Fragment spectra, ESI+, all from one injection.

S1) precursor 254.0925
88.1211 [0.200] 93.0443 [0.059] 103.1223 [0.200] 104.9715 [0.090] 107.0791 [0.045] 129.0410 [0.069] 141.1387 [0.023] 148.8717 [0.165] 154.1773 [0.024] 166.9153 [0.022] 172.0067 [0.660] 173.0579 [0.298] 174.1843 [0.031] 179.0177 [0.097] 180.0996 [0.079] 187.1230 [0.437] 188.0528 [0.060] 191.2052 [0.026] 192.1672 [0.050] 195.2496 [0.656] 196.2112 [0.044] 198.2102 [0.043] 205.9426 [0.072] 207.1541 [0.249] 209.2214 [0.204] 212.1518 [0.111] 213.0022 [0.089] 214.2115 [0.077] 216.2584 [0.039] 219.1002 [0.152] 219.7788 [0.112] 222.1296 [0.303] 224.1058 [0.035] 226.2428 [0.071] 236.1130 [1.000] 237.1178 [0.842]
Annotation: Low-mass fragments fit 103.1223 C5H15N2+, 93.0443 C5H5N2+. RT 2.6 min.

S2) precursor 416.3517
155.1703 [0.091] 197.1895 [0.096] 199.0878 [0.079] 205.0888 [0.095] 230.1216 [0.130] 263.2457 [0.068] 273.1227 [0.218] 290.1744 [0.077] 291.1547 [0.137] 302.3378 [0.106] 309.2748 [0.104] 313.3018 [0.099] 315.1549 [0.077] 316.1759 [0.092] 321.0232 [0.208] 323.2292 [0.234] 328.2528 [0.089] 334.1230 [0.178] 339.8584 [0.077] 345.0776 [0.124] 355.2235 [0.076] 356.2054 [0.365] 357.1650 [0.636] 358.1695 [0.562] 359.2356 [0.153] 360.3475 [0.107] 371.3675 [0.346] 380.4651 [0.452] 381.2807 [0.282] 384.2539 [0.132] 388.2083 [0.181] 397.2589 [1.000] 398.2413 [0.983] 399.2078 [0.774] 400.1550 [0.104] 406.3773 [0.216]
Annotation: Ion formula probably C27H46NO2+. RT 5.2 min.

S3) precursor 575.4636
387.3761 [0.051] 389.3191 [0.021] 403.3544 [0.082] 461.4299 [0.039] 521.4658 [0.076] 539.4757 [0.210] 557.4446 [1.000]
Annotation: Composition C36H63O5+; not identified further. This scan alone may not settle the call. RT 9.2 min.

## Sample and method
Organism: Homo sapiens
MS platform: LTQ Velos ETD
Study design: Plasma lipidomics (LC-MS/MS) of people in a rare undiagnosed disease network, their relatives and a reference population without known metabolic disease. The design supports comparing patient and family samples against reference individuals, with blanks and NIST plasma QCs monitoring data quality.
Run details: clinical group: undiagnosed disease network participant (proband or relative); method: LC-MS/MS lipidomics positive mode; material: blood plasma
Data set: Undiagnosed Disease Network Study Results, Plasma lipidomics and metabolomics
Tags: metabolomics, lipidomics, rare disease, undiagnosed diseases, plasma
